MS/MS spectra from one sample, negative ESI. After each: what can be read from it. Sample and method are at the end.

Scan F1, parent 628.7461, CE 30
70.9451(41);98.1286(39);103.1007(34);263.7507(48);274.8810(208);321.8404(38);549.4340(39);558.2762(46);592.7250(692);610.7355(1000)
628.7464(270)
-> Reads as inorganic or metal-containing ion. Eluted at 1013 s.

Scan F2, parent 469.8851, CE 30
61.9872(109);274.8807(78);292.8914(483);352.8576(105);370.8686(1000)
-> Reads as inorganic or metal-containing ion. Eluted at 1013 s.

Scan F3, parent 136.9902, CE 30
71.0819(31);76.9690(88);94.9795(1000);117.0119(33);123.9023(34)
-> Reads as inorganic or metal-containing ion. A better scan would help confirm this. Eluted at 1013 s.

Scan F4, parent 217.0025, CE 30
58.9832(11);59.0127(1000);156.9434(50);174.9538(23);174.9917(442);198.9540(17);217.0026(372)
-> Precursor loses C2H2O to 174.9917. Tentative formulas, best first: C4H11O6P2- (score 0.58, explains 80%); C5H5N4O4S- (score 0.11, explains 78%). Top candidate: [M-H]- of C4H12O6P2. Under C4H11O6P2-: peaks explained: 174.9917 C2H9O5P2-, 59.0127 C2H3O2-. Eluted at 1013 s.

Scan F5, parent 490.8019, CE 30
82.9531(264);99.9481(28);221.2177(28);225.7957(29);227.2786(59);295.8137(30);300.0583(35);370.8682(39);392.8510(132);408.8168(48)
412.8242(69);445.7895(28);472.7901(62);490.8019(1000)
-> Reads as inorganic or metal-containing ion. Eluted at 1014 s.

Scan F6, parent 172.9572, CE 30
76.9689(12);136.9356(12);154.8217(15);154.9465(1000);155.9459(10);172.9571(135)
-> Precursor loses H2O to 154.9465. Tentative formulas, best first: C5H2ClN2OS- (score 0.21, explains 69%). Eluted at 1014 s.

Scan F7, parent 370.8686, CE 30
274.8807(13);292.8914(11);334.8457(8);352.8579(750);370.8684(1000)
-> Reads as inorganic or metal-containing ion. Eluted at 1014 s.

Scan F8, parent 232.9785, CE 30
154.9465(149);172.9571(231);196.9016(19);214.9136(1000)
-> Reads as inorganic or metal-containing ion. The spectrum may be mixed. Eluted at 1015 s.

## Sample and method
Species: Mus musculus
MS platform: Thermo Q Exactive HF-X Orbitrap
Run details: material: Liver; treatment: fed (control); extract: acetonitrile/methanol/water 4/4/2; genotype: wild type; method: HILIC negative mode; chromatography: HILIC; Merck ZIC-HILIC (2.1x100 mm, 3.5 μm)
Study: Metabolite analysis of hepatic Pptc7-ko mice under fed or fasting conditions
